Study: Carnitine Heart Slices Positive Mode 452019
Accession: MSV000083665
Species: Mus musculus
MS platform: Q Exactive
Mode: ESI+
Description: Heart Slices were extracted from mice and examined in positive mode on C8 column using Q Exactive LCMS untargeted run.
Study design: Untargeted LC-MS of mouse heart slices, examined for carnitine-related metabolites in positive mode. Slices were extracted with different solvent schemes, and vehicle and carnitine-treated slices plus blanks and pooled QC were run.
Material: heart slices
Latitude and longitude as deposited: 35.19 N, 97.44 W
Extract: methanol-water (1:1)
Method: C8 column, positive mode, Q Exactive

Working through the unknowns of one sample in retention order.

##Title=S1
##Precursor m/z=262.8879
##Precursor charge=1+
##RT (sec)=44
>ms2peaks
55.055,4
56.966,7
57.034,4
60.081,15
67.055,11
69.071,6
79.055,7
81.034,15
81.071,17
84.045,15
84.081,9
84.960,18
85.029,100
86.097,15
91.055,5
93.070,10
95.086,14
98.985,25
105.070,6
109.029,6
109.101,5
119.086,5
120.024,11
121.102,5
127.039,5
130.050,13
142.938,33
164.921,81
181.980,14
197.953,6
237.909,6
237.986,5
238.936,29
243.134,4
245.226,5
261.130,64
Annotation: Small ions: 60.081 C3H10N+. No confident formula. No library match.

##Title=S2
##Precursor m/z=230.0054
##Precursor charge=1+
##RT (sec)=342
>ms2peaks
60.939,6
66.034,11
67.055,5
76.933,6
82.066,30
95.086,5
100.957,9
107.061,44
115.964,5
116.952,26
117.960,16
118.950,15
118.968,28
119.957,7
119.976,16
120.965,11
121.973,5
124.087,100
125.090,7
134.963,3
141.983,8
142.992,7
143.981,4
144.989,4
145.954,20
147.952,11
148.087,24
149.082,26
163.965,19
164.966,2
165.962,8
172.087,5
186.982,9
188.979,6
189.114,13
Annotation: No confident formula. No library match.

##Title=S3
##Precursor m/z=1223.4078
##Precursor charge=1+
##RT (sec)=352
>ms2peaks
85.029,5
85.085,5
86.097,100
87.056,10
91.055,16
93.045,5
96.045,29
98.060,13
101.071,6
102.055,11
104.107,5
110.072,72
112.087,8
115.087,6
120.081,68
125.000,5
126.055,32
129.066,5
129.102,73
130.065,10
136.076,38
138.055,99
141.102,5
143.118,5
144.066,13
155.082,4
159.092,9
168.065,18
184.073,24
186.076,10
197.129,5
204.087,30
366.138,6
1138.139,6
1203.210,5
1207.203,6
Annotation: Small ions: 159.092 C10H11N2+, 144.066 C6H10NO3+, 130.065 C9H8N+, 120.081 C8H10N+, 115.087 C5H11N2O+, 110.072 C5H8N3+, 102.055 C4H8NO2+, 101.071 C4H9N2O+, 98.060 C5H8NO+, 96.045 C5H6NO+, 93.045 C5H5N2+, 91.055 C7H7+, 87.056 C3H7N2O+, 86.097 C5H12N+. No confident formula. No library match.
